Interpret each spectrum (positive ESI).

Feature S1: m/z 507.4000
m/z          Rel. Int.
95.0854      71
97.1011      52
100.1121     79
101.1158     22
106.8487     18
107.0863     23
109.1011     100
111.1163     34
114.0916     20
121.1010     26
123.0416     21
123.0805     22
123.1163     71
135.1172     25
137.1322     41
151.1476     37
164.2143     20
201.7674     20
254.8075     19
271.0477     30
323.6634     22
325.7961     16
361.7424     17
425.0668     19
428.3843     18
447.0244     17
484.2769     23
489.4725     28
Low-mass fragments fit 151.1476 C11H19+, 137.1322 C10H17+, 135.1172 C10H15+, 123.1163 C9H15+, 123.0805 C8H11O+, 121.1010 C9H13+, 114.0916 C6H12NO+, 111.1163 C8H15+, 109.1011 C8H13+, 100.1121 C6H14N+, 97.1011 C7H13+, 95.0854 C7H11+. Candidate ion formulas, none certain: C26H55N2O7+ (68% of fragment height). It comes off at 80.7 min.

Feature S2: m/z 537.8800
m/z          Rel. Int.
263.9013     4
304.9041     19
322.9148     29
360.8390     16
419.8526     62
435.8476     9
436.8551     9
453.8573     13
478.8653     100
Reads as inorganic or metal-containing ion. It comes off at 80.8 min.

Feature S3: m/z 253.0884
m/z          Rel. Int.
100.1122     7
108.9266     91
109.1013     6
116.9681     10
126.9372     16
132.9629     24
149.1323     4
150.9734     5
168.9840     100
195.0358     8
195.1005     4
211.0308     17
Low-mass fragments fit 109.1013 C8H13+. It comes off at 80.9 min.

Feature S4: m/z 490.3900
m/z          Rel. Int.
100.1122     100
Low-mass fragments fit 100.1122 C6H14N+. Candidate ion formulas, none certain: C30H52NO4+ (45% of fragment height). It comes off at 80.9 min.

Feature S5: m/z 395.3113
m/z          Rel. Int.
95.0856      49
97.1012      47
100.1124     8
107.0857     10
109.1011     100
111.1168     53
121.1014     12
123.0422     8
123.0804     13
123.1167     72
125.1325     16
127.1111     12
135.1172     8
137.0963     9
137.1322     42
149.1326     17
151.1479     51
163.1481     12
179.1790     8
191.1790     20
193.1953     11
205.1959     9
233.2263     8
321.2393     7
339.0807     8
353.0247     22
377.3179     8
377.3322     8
Low-mass fragments fit 163.1481 C12H19+, 151.1479 C11H19+, 149.1326 C11H17+, 137.1322 C10H17+, 137.0963 C9H13O+, 135.1172 C10H15+, 125.1325 C9H17+, 123.1167 C9H15+, 123.0804 C8H11O+, 121.1014 C9H13+, 111.1168 C8H15+, 109.1011 C8H13+, 107.0857 C8H11+, 100.1124 C6H14N+, 97.1012 C7H13+, 95.0856 C7H11+. It comes off at 81.0 min.

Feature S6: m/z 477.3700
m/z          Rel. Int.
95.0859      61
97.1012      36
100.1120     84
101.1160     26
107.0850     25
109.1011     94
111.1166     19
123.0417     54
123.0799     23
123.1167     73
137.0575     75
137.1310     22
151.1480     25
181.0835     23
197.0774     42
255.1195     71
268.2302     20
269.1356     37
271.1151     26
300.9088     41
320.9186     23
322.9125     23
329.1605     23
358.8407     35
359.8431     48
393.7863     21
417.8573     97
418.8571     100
Low-mass fragments fit 151.1480 C11H19+, 123.1167 C9H15+, 111.1166 C8H15+, 109.1011 C8H13+, 107.0850 C8H11+, 100.1120 C6H14N+, 97.1012 C7H13+, 95.0859 C7H11+. It comes off at 81.0 min.

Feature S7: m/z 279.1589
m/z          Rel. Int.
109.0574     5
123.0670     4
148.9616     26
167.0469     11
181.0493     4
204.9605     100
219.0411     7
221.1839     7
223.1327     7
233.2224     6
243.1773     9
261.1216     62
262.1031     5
Ion formula C16H23O4+; adduct and structure open. This scan alone may not settle the call. Much of the strong signal is not assigned to this ion. It comes off at 81.2 min.

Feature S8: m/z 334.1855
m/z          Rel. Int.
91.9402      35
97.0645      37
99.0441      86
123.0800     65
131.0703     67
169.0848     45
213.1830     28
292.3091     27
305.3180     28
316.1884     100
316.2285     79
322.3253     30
Tentative composition C15H28NO7+. The call may need more than this one scan. It comes off at 81.3 min.

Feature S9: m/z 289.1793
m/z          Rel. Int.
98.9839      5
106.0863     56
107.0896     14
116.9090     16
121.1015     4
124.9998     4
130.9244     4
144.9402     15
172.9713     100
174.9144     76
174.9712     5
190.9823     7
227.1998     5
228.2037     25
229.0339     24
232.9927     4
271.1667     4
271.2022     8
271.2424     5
Tentative composition C18H25O3+. The call may need more than this one scan. Much of the strong signal is not assigned to this ion. It comes off at 81.4 min.

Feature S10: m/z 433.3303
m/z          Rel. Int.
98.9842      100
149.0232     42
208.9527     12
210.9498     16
Tentative composition C27H45O4+. Much of the strong signal is not assigned to this ion. It comes off at 81.5 min.

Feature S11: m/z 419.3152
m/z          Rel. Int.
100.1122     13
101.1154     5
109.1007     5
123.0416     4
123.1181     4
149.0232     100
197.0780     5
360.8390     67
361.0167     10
Tentatively Diisononyl phthalate, CC(C)CCCCCCOC(=O)c1ccccc1C(=O)OCCCCCCC(C)C or a related isomer (C26H42O4, [M+H]+). It comes off at 81.7 min.
Possible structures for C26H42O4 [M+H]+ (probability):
  Diisononyl phthalate, CC(C)CCCCCCOC(=O)c1ccccc1C(=O)OCCCCCCC(C)C 0.50
  other 0.50
Peak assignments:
  109.1007 C8H13+
  149.0232 C8H5O3+

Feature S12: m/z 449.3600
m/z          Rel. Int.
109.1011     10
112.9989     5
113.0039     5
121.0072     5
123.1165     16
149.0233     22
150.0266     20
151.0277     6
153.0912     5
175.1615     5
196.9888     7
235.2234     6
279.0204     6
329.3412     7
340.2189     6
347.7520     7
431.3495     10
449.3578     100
Mass differences fit H2O to 431.3495. Low-mass fragments fit 123.1165 C9H15+, 109.1011 C8H13+. It comes off at 81.7 min.

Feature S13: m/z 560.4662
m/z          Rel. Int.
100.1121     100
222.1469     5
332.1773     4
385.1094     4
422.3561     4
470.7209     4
Tentative composition C35H62NO4+. It comes off at 81.7 min.
Peak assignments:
  100.1121 C6H14N+

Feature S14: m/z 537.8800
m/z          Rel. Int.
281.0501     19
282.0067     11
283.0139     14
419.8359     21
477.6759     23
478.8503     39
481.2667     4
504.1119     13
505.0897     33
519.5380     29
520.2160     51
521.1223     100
Reads as inorganic or metal-containing ion. This scan alone may not settle the call. It comes off at 81.9 min.

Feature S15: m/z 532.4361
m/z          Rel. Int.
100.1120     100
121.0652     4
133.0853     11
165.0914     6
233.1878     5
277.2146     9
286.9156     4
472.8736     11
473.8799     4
Candidate ion formulas, none certain: C33H58NO4+ (47% of fragment height); C30H62NO4S+ (50% of fragment height). Assuming C33H58NO4+: peaks explained: 165.0914 C10H13O2+, 121.0652 C8H9O+, 100.1120 C6H14N+. It comes off at 81.9 min.

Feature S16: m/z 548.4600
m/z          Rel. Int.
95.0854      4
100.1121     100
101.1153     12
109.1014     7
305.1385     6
Low-mass fragments fit 109.1014 C8H13+, 100.1121 C6H14N+. It comes off at 82.0 min.

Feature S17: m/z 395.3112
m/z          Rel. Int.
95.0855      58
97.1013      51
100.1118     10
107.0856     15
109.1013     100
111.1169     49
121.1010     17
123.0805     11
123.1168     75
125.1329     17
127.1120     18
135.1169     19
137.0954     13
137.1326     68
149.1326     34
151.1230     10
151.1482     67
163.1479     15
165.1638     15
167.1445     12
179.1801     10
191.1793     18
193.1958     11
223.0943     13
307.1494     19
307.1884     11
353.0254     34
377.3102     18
Low-mass fragments fit 165.1638 C12H21+, 163.1479 C12H19+, 151.1482 C11H19+, 151.1230 C9H15N2+, 149.1326 C11H17+, 137.1326 C10H17+, 135.1169 C10H15+, 127.1120 C8H15O+, 125.1329 C9H17+, 123.1168 C9H15+, 123.0805 C8H11O+, 121.1010 C9H13+, 111.1169 C8H15+, 109.1013 C8H13+, 107.0856 C8H11+, 100.1118 C6H14N+, 97.1013 C7H13+, 95.0855 C7H11+. It comes off at 82.2 min.

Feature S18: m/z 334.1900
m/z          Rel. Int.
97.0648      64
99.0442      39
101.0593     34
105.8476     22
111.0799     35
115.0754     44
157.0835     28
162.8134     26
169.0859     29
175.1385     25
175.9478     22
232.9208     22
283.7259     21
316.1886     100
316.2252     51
Low-mass fragments fit 115.0754 C6H11O2+, 99.0442 C5H7O2+, 97.0648 C6H9O+. It comes off at 82.4 min.

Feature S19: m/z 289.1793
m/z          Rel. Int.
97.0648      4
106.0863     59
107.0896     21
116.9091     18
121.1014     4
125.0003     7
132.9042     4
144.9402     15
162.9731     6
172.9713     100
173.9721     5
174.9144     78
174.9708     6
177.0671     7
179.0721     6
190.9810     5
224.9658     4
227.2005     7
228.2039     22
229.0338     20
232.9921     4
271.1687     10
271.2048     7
Ion formula C18H25O3+; adduct and structure open. This scan alone may not settle the call. Much of the strong signal is not assigned to this ion. It comes off at 82.4 min.

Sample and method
Source: Mus musculus
Instrument: LTQ Orbitrap Velos
Preparation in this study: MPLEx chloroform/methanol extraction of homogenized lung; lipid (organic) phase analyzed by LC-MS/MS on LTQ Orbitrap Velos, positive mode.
Time: 2 days
Method: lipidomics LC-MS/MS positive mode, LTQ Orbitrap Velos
Material: lung
Data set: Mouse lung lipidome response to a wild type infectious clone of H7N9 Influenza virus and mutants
